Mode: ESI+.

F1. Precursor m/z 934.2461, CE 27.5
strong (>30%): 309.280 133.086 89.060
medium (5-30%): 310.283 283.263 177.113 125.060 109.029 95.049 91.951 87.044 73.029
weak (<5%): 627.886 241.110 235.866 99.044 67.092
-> Small ions: 89.060 C4H9O2+, 87.044 C4H7O2+, 73.029 C3H5O2+. Possible markers: 89.060 (polyethylene glycol unit). No confident formula. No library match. The spectrum may be mixed. Observed at 3.0 min.

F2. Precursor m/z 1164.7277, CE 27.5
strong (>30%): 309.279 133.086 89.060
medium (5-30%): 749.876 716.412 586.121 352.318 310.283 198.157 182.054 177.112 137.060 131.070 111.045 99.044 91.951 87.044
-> Small ions: 89.060 C4H9O2+, 87.044 C4H7O2+. Possible markers: 89.060 (polyethylene glycol unit). No confident formula. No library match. Observed at 3.2 min.

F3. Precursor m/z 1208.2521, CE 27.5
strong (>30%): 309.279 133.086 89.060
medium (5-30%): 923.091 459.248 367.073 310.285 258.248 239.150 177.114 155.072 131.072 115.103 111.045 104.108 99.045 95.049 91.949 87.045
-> Small ions: 104.108 C5H14NO+, 89.060 C4H9O2+, 87.045 C4H7O2+. Possible markers: 89.060 (polyethylene glycol unit). No confident formula. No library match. Observed at 3.2 min.

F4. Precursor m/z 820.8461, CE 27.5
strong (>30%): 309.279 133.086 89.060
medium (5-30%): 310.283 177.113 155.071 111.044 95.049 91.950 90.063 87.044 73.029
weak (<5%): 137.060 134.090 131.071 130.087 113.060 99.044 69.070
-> Small ions: 89.060 C4H9O2+, 87.044 C4H7O2+, 73.029 C3H5O2+. Possible markers: 89.060 (polyethylene glycol unit). No confident formula. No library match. Observed at 3.0 min.

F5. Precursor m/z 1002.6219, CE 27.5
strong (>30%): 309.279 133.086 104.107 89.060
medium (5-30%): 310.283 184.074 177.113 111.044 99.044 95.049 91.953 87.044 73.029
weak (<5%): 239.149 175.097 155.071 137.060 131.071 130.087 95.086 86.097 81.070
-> Small ions: 104.107 C5H14NO+, 89.060 C4H9O2+, 87.044 C4H7O2+, 73.029 C3H5O2+. Possible markers: 104.107 (choline), 89.060 (polyethylene glycol unit). No confident formula. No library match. Observed at 3.1 min.

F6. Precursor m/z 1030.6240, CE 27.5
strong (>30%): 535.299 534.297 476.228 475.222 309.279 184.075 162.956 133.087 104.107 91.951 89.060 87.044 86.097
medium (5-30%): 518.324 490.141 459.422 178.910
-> Small ions: 104.107 C5H14NO+, 89.060 C4H9O2+, 87.044 C4H7O2+, 86.097 C5H12N+. Possible markers: 104.107 (choline), 89.060 (polyethylene glycol unit). No confident formula. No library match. Observed at 3.0 min.

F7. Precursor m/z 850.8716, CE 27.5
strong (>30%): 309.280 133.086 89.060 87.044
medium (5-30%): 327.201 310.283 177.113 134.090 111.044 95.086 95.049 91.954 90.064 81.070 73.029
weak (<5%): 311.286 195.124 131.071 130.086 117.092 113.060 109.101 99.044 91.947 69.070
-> Small ions: 95.086 C7H11+, 89.060 C4H9O2+, 87.044 C4H7O2+, 81.070 C6H9+, 73.029 C3H5O2+. Possible markers: 89.060 (polyethylene glycol unit). No confident formula. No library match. Observed at 3.1 min.

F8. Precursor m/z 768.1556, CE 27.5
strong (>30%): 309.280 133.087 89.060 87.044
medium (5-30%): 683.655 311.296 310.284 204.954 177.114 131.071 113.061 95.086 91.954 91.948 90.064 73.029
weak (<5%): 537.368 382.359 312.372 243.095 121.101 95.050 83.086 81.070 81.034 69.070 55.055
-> Small ions: 95.086 C7H11+, 89.060 C4H9O2+, 87.044 C4H7O2+, 73.029 C3H5O2+. Possible markers: 89.060 (polyethylene glycol unit). No confident formula. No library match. Observed at 3.3 min.

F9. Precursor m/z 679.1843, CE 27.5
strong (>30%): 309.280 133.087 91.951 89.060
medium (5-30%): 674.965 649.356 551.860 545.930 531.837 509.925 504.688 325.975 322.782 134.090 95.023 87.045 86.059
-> Small ions: 89.060 C4H9O2+, 87.045 C4H7O2+, 86.059 C4H8NO+. Possible markers: 89.060 (polyethylene glycol unit). No confident formula. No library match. Observed at 3.3 min.

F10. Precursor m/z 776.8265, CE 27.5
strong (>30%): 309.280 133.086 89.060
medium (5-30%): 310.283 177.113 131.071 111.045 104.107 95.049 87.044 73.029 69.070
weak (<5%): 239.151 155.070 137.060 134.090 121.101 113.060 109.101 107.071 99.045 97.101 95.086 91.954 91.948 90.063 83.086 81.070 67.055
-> Small ions: 104.107 C5H14NO+, 89.060 C4H9O2+, 87.044 C4H7O2+, 73.029 C3H5O2+, 69.070 C5H9+. Possible markers: 89.060 (polyethylene glycol unit). No confident formula. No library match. Observed at 3.2 min.

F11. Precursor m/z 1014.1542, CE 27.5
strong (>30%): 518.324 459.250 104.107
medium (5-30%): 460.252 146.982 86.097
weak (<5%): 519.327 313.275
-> Small ions: 104.107 C5H14NO+, 86.097 C5H12N+. Possible markers: 104.107 (choline). No confident formula. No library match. The spectrum may be mixed. Observed at 3.1 min.

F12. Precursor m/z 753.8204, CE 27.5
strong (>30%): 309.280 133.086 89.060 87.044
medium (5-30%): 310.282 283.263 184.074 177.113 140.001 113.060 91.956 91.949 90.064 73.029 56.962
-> Small ions: 89.060 C4H9O2+, 87.044 C4H7O2+, 73.029 C3H5O2+. Possible markers: 89.060 (polyethylene glycol unit). No confident formula. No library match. The spectrum may be mixed. Observed at 3.3 min.

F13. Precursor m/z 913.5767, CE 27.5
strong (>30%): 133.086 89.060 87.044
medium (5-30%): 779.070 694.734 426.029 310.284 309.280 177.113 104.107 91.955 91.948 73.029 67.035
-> Small ions: 104.107 C5H14NO+, 89.060 C4H9O2+, 87.044 C4H7O2+, 73.029 C3H5O2+. Possible markers: 89.060 (polyethylene glycol unit). No confident formula. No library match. Observed at 3.4 min.

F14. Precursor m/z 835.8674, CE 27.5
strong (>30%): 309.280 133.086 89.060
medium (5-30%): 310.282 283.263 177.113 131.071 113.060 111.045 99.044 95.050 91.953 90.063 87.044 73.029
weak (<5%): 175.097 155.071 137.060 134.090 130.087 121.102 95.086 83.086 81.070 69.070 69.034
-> Small ions: 89.060 C4H9O2+, 87.044 C4H7O2+, 73.029 C3H5O2+. Possible markers: 89.060 (polyethylene glycol unit). No confident formula. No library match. Observed at 3.2 min.

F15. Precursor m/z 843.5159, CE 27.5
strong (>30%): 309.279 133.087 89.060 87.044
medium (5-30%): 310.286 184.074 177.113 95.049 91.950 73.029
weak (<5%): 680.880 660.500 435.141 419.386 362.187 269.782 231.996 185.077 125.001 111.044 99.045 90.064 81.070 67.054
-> Small ions: 89.060 C4H9O2+, 87.044 C4H7O2+, 73.029 C3H5O2+. Possible markers: 89.060 (polyethylene glycol unit). No confident formula. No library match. Observed at 2.9 min.

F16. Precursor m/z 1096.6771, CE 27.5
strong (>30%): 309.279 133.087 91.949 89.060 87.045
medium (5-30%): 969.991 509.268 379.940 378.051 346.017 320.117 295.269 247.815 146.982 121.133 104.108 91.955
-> Small ions: 104.108 C5H14NO+, 89.060 C4H9O2+, 87.045 C4H7O2+. Possible markers: 104.108 (choline), 89.060 (polyethylene glycol unit). No confident formula. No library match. Observed at 3.0 min.

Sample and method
Source: Mus musculus
Acquired on: Thermo Q Exactive Orbitrap
Treatment: vehicle
Material: blood plasma
Medium: control diet
Sample: sample source: Plasma
Project: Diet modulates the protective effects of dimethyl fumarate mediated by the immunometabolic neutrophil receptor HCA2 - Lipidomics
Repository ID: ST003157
